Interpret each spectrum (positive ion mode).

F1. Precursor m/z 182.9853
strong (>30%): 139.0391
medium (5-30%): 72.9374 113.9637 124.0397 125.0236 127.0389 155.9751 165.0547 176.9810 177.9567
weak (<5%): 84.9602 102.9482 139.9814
Likely inorganic or metal-containing ion. A better scan would help confirm this. Estimated probability 0.78. Elutes at 1.8 min.

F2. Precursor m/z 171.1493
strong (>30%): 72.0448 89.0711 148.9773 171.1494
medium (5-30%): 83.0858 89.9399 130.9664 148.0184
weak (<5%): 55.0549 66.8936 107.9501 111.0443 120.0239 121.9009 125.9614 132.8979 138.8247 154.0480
Ion C9H19N2O+, likely [M+H]+ of C9H18N2O; structure open. Estimated probability 0.88. Elutes at 1.9 min.
Candidates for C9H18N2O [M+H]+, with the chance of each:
0.49 3-Cyclohexyl-1,1-dimethylurea, CN(C)C(=O)NC1CCCCC1
0.51 not listed
Peaks:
m/z 55.0549 C4H7+ loss of C5H12N2O
m/z 72.0448 C3H6NO+ loss of C6H13N
m/z 83.0858 C6H11+ loss of C3H8N2O
m/z 89.0711 C3H9N2O+ loss of C6H10
m/z 171.1494 C9H19N2O+ (precursor)

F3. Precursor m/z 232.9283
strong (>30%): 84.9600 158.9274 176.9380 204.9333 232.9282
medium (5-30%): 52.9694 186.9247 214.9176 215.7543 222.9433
Likely inorganic or metal-containing ion. Estimated probability 0.80. Elutes at 1.9 min.

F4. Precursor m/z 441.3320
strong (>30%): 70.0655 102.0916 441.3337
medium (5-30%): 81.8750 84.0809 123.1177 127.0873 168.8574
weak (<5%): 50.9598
Ion C24H45N2O5+, likely [M+H]+ of C24H44N2O5; structure open. A better scan would help confirm this. Estimated probability 0.84. Elutes at 1.9 min.
Peaks:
m/z 70.0655 C4H8N+
m/z 84.0809 C5H10N+
m/z 102.0916 C5H12NO+
m/z 123.1177 C9H15+
m/z 127.0873 C6H11N2O+
m/z 441.3337 C24H45N2O5+ (precursor)

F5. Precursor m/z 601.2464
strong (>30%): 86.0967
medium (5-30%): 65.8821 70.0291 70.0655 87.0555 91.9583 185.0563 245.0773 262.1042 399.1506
Ion C24H37N6O12+, likely [M+H]+ of C24H36N6O12; structure open. Estimated probability 0.77. Elutes at 2.0 min.
Peaks:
m/z 70.0291 C3H4NO+
m/z 70.0655 C4H8N+
m/z 86.0967 C5H12N+
m/z 87.0555 C3H7N2O+
m/z 185.0563 C7H9N2O4+
m/z 245.0773 C9H13N2O6+
m/z 262.1042 C9H16N3O6+

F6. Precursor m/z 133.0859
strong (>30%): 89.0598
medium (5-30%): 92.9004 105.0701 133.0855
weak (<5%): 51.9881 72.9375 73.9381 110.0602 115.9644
[M+H]+ of C6H12O3; a weak lead is Paraldehyde, CC1OC(C)OC(C)O1 or something close to it. Estimated probability 0.51. Elutes at 1.9 min.
Candidates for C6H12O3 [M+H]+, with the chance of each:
0.16 Paraldehyde, CC1OC(C)OC(C)O1
0.16 9-Crown-3, C1COCCOCCO1
0.68 not listed
Peaks:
m/z 89.0598 C4H9O2+ loss of C2H4O
m/z 133.0855 C6H13O3+ (precursor)

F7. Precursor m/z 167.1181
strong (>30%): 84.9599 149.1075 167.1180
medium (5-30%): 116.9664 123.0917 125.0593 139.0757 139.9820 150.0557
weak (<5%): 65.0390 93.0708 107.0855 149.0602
Ion C9H15N2O+, likely [M+H]+ of C9H14N2O; structure open. Estimated probability 0.84. Elutes at 1.8 min.
Peaks:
m/z 65.0390 C5H5+ loss of C4H10N2O
m/z 93.0708 C7H9+ loss of C2H6N2O
m/z 107.0855 C8H11+ loss of CH4N2O
m/z 123.0917 C7H11N2+ loss of C2H4O
m/z 149.1075 C9H13N2+ loss of H2O
m/z 167.1180 C9H15N2O+ (precursor)

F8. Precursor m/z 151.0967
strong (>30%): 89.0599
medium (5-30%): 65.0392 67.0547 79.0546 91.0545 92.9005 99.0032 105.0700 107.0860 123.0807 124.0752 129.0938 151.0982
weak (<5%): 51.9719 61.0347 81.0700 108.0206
[M+H]+ of C6H14O4; a weak lead is Triethylene glycol, OCCOCCOCCO or something close to it. Likely class: Organooxygen compounds. Estimated probability 0.52. Elutes at 1.9 min.
Candidates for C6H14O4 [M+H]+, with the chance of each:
0.46 Triethylene glycol, OCCOCCOCCO
0.54 not listed
Peaks:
m/z 65.0392 C5H5+ loss of CH10O4
m/z 67.0547 C5H7+ loss of CH8O4
m/z 79.0546 C6H7+ loss of H8O4
m/z 89.0599 C4H9O2+ loss of C2H6O2
m/z 151.0982 C6H15O4+ (precursor)

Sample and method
Organism or sample type: Homo sapiens
Acquired on: Q Exactive
Sample metadata: extract: 80% methanol; material: saliva; time: 10:00 h
Study: SEED - Saliva Dataset
Repository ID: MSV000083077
